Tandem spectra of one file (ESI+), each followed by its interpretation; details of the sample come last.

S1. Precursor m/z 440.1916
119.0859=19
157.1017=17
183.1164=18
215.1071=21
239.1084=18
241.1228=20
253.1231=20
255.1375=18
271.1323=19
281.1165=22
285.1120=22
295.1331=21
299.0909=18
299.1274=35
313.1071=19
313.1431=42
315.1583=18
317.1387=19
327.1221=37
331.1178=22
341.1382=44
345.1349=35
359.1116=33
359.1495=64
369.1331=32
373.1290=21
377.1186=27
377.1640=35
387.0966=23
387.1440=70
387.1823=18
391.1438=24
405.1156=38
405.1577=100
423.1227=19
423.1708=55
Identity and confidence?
Ion C21H30NO9+, likely [M+NH4]+ of C21H26O9; structure open. Estimated probability 0.94. RT = 4.8 min.
Peak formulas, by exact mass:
  119.0859 C9H11+
  157.1017 C12H13+
  183.1164 C14H15+
  215.1071 C14H15O2+
  241.1228 C16H17O2+
  255.1375 C17H19O2+
  271.1323 C17H19O3+
  281.1165 C18H17O3+
  295.1331 C19H19O3+
  299.1274 C18H19O4+
  313.1071 C18H17O5+
  313.1431 C19H21O4+
  315.1583 C19H23O4+
  317.1387 C18H21O5+
  327.1221 C19H19O5+
  331.1178 C18H19O6+
  341.1382 C20H21O5+
  359.1116 C19H19O7+
  359.1495 C20H23O6+
  369.1331 C21H21O6+
  373.1290 C20H21O7+
  387.1440 C21H23O7+

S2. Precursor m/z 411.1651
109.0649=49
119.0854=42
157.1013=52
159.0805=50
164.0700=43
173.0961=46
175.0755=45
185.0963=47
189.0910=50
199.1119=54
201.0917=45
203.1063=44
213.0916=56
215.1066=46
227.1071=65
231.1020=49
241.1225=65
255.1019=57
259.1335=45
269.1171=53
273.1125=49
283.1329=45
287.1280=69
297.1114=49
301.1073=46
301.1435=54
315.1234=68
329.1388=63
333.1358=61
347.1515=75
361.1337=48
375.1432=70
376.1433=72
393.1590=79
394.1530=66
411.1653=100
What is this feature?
Ion C20H27O9+, likely [M+H]+ of C20H26O9; structure open. Estimated probability 0.92. RT = 4.8 min.
Peak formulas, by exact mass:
  109.0649 C7H9O+
  119.0854 C9H11+
  157.1013 C12H13+
  159.0805 C11H11O+
  173.0961 C12H13O+
  175.0755 C11H11O2+
  185.0963 C13H13O+
  189.0910 C12H13O2+
  199.1119 C14H15O+
  201.0917 C13H13O2+
  203.1063 C13H15O2+
  213.0916 C14H13O2+
  215.1066 C14H15O2+
  227.1071 C15H15O2+
  231.1020 C14H15O3+
  241.1225 C16H17O2+
  259.1335 C16H19O3+
  269.1171 C17H17O3+
  273.1125 C16H17O4+
  283.1329 C18H19O3+
  287.1280 C17H19O4+
  297.1114 C18H17O4+
  301.1073 C17H17O5+
  301.1435 C18H21O4+
  315.1234 C18H19O5+
  329.1388 C19H21O5+
  375.1432 C20H23O7+
  411.1653 precursor

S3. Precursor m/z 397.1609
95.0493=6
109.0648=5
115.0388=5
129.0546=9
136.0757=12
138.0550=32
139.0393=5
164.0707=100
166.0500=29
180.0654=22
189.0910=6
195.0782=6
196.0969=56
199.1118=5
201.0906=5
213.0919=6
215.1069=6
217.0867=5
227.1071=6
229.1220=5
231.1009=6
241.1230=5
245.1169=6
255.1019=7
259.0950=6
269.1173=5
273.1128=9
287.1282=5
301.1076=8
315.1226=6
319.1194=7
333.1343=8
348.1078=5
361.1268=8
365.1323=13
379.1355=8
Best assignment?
Probably not a sample metabolite as such: calcium adduct ion, CaC12H29N4O8+. Estimated probability 0.61. RT = 4.7 min

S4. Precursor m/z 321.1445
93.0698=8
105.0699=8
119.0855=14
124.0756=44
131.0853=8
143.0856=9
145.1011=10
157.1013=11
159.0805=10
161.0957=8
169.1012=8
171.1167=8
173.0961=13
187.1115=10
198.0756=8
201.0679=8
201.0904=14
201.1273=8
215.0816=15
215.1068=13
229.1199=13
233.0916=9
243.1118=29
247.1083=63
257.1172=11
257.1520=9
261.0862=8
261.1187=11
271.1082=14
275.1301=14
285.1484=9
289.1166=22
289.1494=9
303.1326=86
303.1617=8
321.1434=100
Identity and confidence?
Ion formula probably C16H21N2O5+. Estimated probability 0.56. RT = 4.8 min.
Peak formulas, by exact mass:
  93.0698 C7H9+
  105.0699 C8H9+
  119.0855 C9H11+
  124.0756 C7H10NO+
  131.0853 C10H11+
  143.0856 C11H11+
  145.1011 C11H13+
  157.1013 C12H13+
  159.0805 C11H11O+
  161.0957 C11H13O+
  169.1012 C13H13+
  171.1167 C13H15+
  173.0961 C12H13O+
  187.1115 C13H15O+
  198.0756 C9H12NO4+
  201.0904 C13H13O2+
  201.1273 C14H17O+
  215.0816 C12H11N2O2+
  215.1068 C14H15O2+
  233.0916 C12H13N2O3+
  247.1083 C13H15N2O3+
  261.0862 C13H13N2O4+
  271.1082 C15H15N2O3+
  321.1434 precursor

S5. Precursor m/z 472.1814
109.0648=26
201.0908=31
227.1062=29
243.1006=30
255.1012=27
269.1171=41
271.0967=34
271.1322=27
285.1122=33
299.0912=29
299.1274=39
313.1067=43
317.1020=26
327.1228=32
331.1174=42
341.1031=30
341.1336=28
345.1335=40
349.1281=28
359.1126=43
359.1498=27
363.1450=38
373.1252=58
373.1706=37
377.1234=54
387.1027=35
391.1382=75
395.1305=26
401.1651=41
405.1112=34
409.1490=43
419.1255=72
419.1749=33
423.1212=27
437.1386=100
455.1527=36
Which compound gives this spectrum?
Ion C21H30NO11+, likely [M+NH4]+ of C21H26O11; structure open. RT = 4.6 min

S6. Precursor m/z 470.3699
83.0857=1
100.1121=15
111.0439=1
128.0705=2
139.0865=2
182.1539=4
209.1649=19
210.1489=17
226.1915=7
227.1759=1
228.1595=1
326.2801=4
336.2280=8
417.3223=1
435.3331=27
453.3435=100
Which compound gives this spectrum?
Tentatively O=C1CCCCC(=O)NCCCCCCNC(=O)CCCCC(=O)NCCCCCCN1 (C24H44N4O4, [M+NH4]+). Likely class: Lactams. Estimated probability 0.68. RT = 4.7 min.
Peak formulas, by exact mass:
  100.1121 C6H14N+
  182.1539 C11H20NO+
  209.1649 C12H21N2O+
  210.1489 C12H20NO2+
  226.1915 C12H24N3O+
  435.3331 C24H43N4O3+
  453.3435 C24H45N4O4+
Chance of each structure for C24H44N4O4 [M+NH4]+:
  68% O=C1CCCCC(=O)NCCCCCCNC(=O)CCCCC(=O)NCCCCCCN1
  32% other

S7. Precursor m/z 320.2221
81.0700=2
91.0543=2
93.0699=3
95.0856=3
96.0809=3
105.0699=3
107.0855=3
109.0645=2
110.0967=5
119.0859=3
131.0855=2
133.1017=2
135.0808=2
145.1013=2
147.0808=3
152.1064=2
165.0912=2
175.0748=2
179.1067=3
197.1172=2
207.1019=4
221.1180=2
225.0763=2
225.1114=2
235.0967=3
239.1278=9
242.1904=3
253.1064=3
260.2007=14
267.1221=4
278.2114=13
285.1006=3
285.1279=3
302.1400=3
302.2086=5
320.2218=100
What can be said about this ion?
Ion C19H30NO3+, likely [M+H]+ of C19H29NO3; structure open. Estimated probability 0.83. RT = 4.6 min.
Peak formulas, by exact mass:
  81.0700 C6H9+
  91.0543 C7H7+
  93.0699 C7H9+
  95.0856 C7H11+
  96.0809 C6H10N+
  105.0699 C8H9+
  107.0855 C8H11+
  109.0645 C7H9O+
  110.0967 C7H12N+
  119.0859 C9H11+
  131.0855 C10H11+
  133.1017 C10H13+
  135.0808 C9H11O+
  145.1013 C11H13+
  147.0808 C10H11O+
  152.1064 C9H14NO+
  165.0912 C10H13O2+
  175.0748 C11H11O2+
  179.1067 C11H15O2+
  197.1172 C11H17O3+
  207.1019 C12H15O3+
  221.1180 C13H17O3+
  242.1904 C17H24N+
  260.2007 C17H26NO+
  278.2114 C17H28NO2+
  320.2218 precursor

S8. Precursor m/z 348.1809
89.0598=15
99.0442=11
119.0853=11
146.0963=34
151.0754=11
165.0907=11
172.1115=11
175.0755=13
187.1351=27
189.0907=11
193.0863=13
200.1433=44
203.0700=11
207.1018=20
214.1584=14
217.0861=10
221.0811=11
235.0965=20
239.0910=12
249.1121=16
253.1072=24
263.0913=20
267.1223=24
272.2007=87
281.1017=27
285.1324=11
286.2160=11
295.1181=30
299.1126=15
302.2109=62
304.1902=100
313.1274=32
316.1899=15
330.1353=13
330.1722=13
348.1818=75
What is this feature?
Ion formula probably C19H26NO5+. A better scan would help confirm this. Estimated probability 0.70. RT = 4.8 min.
Peak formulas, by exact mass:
  99.0442 C5H7O2+
  119.0853 C9H11+
  146.0963 C10H12N+
  151.0754 C9H11O2+
  165.0907 C10H13O2+
  172.1115 C12H14N+
  175.0755 C11H11O2+
  187.1351 C13H17N+•
  189.0907 C12H13O2+
  193.0863 C11H13O3+
  200.1433 C14H18N+
  203.0700 C12H11O3+
  207.1018 C12H15O3+
  214.1584 C15H20N+
  217.0861 C13H13O3+
  221.0811 C12H13O4+
  235.0965 C13H15O4+
  239.0910 C12H15O5+
  249.1121 C14H17O4+
  253.1072 C13H17O5+
  263.0913 C14H15O5+
  267.1223 C14H19O5+
  304.1902 C18H26NO3+
  348.1818 precursor

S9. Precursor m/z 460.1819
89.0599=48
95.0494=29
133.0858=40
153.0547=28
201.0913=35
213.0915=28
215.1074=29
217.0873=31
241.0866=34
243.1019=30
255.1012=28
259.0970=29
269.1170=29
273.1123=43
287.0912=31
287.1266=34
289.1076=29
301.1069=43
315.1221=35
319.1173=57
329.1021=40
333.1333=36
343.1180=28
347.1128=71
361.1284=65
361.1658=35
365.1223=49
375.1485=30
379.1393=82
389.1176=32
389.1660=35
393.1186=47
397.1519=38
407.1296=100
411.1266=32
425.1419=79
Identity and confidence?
Ion C20H30NO11+, likely [M+NH4]+ of C20H26O11; structure open. Estimated probability 0.93. RT = 4.7 min.
Peak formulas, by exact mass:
  89.0599 C4H9O2+
  95.0494 C6H7O+
  133.0858 C6H13O3+
  153.0547 C8H9O3+
  201.0913 C13H13O2+
  213.0915 C14H13O2+
  215.1074 C14H15O2+
  241.0866 C15H13O3+
  243.1019 C15H15O3+
  269.1170 C17H17O3+
  301.1069 C17H17O5+
  315.1221 C18H19O5+
  319.1173 C17H19O6+
  329.1021 C18H17O6+
  333.1333 C18H21O6+
  343.1180 C19H19O6+
  347.1128 C18H19O7+
  361.1284 C19H21O7+
  365.1223 C18H21O8+
  379.1393 C19H23O8+
  393.1186 C19H21O9+

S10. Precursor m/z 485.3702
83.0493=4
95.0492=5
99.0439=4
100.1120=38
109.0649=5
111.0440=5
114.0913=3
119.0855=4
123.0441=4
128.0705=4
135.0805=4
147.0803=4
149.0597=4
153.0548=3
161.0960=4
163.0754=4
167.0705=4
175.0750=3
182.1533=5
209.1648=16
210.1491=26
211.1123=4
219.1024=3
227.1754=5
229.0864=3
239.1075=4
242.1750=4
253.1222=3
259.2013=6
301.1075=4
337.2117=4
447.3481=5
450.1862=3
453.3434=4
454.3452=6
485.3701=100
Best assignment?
Ion C25H49N4O5+, likely [M+H]+ of C25H48N4O5; structure open. Estimated probability 0.89. RT = 4.6 min.
Peak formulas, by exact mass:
  83.0493 C5H7O+
  95.0492 C6H7O+
  99.0439 C5H7O2+
  100.1120 C6H14N+
  109.0649 C7H9O+
  111.0440 C6H7O2+
  114.0913 C6H12NO+
  119.0855 C9H11+
  123.0441 C7H7O2+
  128.0705 C6H10NO2+
  135.0805 C9H11O+
  147.0803 C10H11O+
  149.0597 C9H9O2+
  153.0548 C8H9O3+
  161.0960 C11H13O+
  163.0754 C10H11O2+
  167.0705 C9H11O3+
  175.0750 C11H11O2+
  182.1533 C11H20NO+
  209.1648 C12H21N2O+
  210.1491 C12H20NO2+
  211.1123 C15H15O+
  219.1024 C13H15O3+
  227.1754 C12H23N2O2+
  229.0864 C14H13O3+
  239.1075 C16H15O2+
  242.1750 C13H24NO3+
  253.1222 C17H17O2+
  259.2013 C13H27N2O3+
  453.3434 C24H45N4O4+
  485.3701 precursor

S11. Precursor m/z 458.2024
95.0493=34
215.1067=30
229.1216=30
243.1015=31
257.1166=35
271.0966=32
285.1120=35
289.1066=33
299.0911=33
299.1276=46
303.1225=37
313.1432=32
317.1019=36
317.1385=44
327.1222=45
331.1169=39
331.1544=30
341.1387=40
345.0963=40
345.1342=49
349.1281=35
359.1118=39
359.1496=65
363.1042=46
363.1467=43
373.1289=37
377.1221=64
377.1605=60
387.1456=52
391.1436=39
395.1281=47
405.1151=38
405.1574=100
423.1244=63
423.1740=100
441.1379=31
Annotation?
Composition C21H32NO10+; not identified further. RT = 4.7 min

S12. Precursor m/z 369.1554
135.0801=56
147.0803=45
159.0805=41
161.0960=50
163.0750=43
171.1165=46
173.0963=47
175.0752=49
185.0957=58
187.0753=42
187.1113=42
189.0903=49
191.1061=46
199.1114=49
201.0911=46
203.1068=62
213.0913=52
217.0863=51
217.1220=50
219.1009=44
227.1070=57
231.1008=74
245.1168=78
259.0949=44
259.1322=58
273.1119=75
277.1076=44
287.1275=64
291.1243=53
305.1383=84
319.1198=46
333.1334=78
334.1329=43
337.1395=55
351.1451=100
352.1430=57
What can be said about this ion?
Ion C18H25O8+, likely [M+H]+ of C18H24O8; structure open. Estimated probability 0.86. RT = 4.8 min.
Peak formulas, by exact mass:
  135.0801 C9H11O+
  147.0803 C10H11O+
  159.0805 C11H11O+
  161.0960 C11H13O+
  163.0750 C10H11O2+
  171.1165 C13H15+
  173.0963 C12H13O+
  175.0752 C11H11O2+
  185.0957 C13H13O+
  187.0753 C12H11O2+
  187.1113 C13H15O+
  189.0903 C12H13O2+
  191.1061 C12H15O2+
  199.1114 C14H15O+
  201.0911 C13H13O2+
  203.1068 C13H15O2+
  217.0863 C13H13O3+
  217.1220 C14H17O2+
  219.1009 C13H15O3+
  227.1070 C15H15O2+
  231.1008 C14H15O3+
  245.1168 C15H17O3+
  259.1322 C16H19O3+
  273.1119 C16H17O4+
  277.1076 C15H17O5+
  287.1275 C17H19O4+
  305.1383 C17H21O5+
  333.1334 C18H21O6+
  351.1451 C18H23O7+

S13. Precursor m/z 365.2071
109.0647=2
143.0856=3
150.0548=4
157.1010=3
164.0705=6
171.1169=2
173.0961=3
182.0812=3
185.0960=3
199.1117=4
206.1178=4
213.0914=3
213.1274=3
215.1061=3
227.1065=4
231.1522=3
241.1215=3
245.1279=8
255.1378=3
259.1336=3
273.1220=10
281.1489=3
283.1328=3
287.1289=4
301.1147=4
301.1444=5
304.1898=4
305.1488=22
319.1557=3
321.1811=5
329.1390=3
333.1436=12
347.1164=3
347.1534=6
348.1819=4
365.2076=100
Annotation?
Composition C19H29N2O5+; not identified further. A better scan would help confirm this. Estimated probability 0.95. RT = 4.8 min.
Peak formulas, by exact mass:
  109.0647 C7H9O+
  143.0856 C11H11+
  150.0548 C8H8NO2+
  157.1010 C12H13+
  164.0705 C9H10NO2+
  171.1169 C13H15+
  173.0961 C12H13O+
  182.0812 C9H12NO3+
  185.0960 C13H13O+
  199.1117 C14H15O+
  206.1178 C12H16NO2+
  213.1274 C15H17O+
  215.1061 C14H15O2+
  241.1215 C16H17O2+
  245.1279 C14H17N2O2+
  255.1378 C17H19O2+
  259.1336 C16H19O3+
  281.1489 C14H21N2O4+
  283.1328 C18H19O3+
  287.1289 C17H19O4+
  301.1444 C18H21O4+
  304.1898 C18H26NO3+
  305.1488 C16H21N2O4+
  321.1811 C17H25N2O4+
  348.1819 C19H26NO5+
  365.2076 precursor

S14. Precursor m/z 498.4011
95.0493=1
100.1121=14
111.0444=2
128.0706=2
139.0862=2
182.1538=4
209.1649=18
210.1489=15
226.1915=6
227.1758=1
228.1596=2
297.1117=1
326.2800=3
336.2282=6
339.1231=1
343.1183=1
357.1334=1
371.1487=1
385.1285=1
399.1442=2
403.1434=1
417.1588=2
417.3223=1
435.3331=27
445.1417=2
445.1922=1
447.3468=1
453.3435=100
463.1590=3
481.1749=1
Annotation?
Ion formula probably C25H56NO8+. This spectrum alone may not be enough to confirm it. Estimated probability 0.52. RT = 4.7 min.
Peak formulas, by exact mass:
  182.1538 C11H20NO+
  210.1489 C12H20NO2+
  435.3331 C23H47O7+
  453.3435 C23H49O8+
Chance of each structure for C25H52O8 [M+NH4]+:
  29% CCCCCCCCCCCOCCOCCOCCOCCOCCOCCOCCO
  71% other

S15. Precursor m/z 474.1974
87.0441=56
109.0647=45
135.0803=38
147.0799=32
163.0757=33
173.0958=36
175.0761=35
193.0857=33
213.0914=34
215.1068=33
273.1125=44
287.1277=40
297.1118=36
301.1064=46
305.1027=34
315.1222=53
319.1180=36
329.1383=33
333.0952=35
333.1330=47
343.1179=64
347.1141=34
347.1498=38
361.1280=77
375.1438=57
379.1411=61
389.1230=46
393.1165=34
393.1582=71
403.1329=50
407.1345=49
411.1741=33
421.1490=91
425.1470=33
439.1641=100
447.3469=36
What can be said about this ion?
Composition C21H32NO11+; not identified further. Estimated probability 0.95. RT = 4.8 min.
Peak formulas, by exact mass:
  87.0441 C4H7O2+
  109.0647 C7H9O+
  135.0803 C9H11O+
  147.0799 C10H11O+
  163.0757 C10H11O2+
  173.0958 C12H13O+
  175.0761 C11H11O2+
  193.0857 C11H13O3+
  213.0914 C14H13O2+
  215.1068 C14H15O2+
  297.1118 C18H17O4+
  315.1222 C18H19O5+
  329.1383 C19H21O5+
  333.1330 C18H21O6+
  343.1179 C19H19O6+
  347.1498 C19H23O6+
  361.1280 C19H21O7+
  375.1438 C20H23O7+
  389.1230 C20H21O8+
  407.1345 C20H23O9+
  421.1490 C21H25O9+

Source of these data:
Source given for the study: environmental samples
Mass spectrometer: Q Exactive
Preparation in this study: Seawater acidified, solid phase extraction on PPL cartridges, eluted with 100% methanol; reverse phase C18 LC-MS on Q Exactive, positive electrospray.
Run details: extract: solid phase extraction (PPL), methanol; material: dissolved organic matter from seawater (PPL extract); method: C18 reverse phase, Q Exactive, positive ESI
Title: Lab ETNP 2017 and 2018
Accession: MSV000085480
